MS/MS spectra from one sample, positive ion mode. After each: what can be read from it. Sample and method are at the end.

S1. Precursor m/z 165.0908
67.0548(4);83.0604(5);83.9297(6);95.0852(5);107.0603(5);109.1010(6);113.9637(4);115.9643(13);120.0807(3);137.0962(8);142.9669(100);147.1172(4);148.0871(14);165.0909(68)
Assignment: Tentative composition C10H13O2+. Possibly formed in the source. Eluted at 5.0 min.

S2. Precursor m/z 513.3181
64.9891(2);184.8739(2);209.1157(2) [C10H18NaO3+];265.0764(2);327.1945(16) [C21H27O3+];362.8402(2);507.2666(2);513.3176(100) [C29H46NaO6+ (precursor)]
Assignment: Tentative composition C29H46NaO6+. Eluted at 5.2 min.

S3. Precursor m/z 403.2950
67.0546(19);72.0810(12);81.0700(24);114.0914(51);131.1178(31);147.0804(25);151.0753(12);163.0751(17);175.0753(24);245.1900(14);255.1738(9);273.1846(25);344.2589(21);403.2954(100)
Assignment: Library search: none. Tentative formulas, best first: C24H39N2O3+ (96% of fragment height). If right, neutral C24H38N2O3, [M+H]+. Under C24H39N2O3+: peaks explained: 344.2589 C22H34NO2+, 273.1846 C18H25O2+, 255.1738 C18H23O+, 245.1900 C17H25O+, 175.0753 C11H11O2+, 163.0751 C10H11O2+, 151.0753 C9H11O2+, 147.0804 C10H11O+, 131.1178 C6H15N2O+, 114.0914 C6H12NO+, 81.0700 C6H9+, 72.0810 C4H10N+, 67.0546 C5H7+. Eluted at 5.2 min.

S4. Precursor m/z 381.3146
75.0533(9);75.0942(9);91.9125(10);95.0854(15) [C7H11+];109.1011(14) [C8H13+];119.0858(13) [C9H11+];121.1012(12) [C9H13+];145.1015(10) [C11H13+];163.8080(10);173.1324(23) [C13H17+];356.9931(10);381.3145(100) [C27H41O+ (precursor)]
Assignment: Tentative composition C27H41O+. Eluted at 5.8 min.
Possible structures (probability): C=C(C)C=CC=C(C)C1=CCC2C3CCC4CC(O)CCC4(C)C3CCC12C as [M+H]+: 0.11; C=C1C(=CC=C2CCCC3(C)C2CCC3C(C)(C)C=CC=O)CC(C)CC1C as [M+H]+: 0.05; CC(=O)CC(C)C1(C)CCC2(C)C3=CCC4C(C)(C)C(O)CCC4(C)C3CC=C21 as [M+H-H2O]+: 0.03; other: 0.81

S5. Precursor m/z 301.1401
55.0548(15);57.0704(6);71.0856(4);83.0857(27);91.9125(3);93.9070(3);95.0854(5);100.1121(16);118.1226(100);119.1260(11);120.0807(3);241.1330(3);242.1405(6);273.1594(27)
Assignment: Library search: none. Formula: undetermined. By mass alone: 118.1226 C6H16NO+, 100.1121 C6H14N+, 95.0854 C7H11+, 83.0857 C6H11+, 57.0704 C4H9+, 55.0548 C4H7+. Eluted at 6.7 min.

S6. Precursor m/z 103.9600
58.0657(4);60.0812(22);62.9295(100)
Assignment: Likely inorganic or metal-containing ion. Eluted at 6.8 min.

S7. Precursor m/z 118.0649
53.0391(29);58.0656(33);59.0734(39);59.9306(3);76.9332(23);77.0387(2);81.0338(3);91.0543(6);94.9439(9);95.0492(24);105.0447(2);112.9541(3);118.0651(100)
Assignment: The ion is C8H8N+. Eluted at 8.0 min.

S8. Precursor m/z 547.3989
57.0703(13) [C4H9+];71.0859(35) [C5H11+];193.0130(67) [C9H5O5+];305.1381(100) [C17H21O5+];327.2319(8) [C22H31O2+]
Assignment: Likely formula C33H54O6 ([M+H]+, ion C33H55O6+). Eluted at 10.2 min.
Possible structures for C33H54O6 [M+H]+ (probability): Tris(2-ethylhexyl)trimellitate, CCCCC(CC)COC(=O)c1ccc(C(=O)OCC(CC)CCCC)c(C(=O)OCC(CC)CCCC)c1: 0.30; tris(6-methylheptyl) benzene-1,2,4-tricarboxylate, CC(C)CCCCCOC(=O)c1ccc(C(=O)OCCCCCC(C)C)c(C(=O)OCCCCCC(C)C)c1: 0.12; trioctyl benzene-1,2,4-tricarboxylate, CCCCCCCCOC(=O)c1ccc(C(=O)OCCCCCCCC)c(C(=O)OCCCCCCCC)c1: 0.11; tris(2-ethylhexyl) benzene-1,2,3-tricarboxylate, CCCCC(CC)COC(=O)c1cccc(C(=O)OCC(CC)CCCC)c1C(=O)OCC(CC)CCCC: 0.04; tris(6-methylheptyl) benzene-1,2,3-tricarboxylate, CC(C)CCCCCOC(=O)c1cccc(C(=O)OCCCCCC(C)C)c1C(=O)OCCCCCC(C)C: 0.04; other: 0.39

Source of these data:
Species: Mus musculus
Mass spectrometer: Q Exactive
Run details: time: day 48; social defeat: SHC; material: feces; setting: normal light:dark cycle; treatment: heat-killed Mycobacterium vaccae immunization (vs vehicle); strain: C57BL/6N; method: C18 reverse phase, positive mode, Q Exactive; latitude and longitude as deposited: 40.10 N, 107.25 W
Project: ONR Primary - Stool
Tags: GNPS, stool, sleep, metabolomics
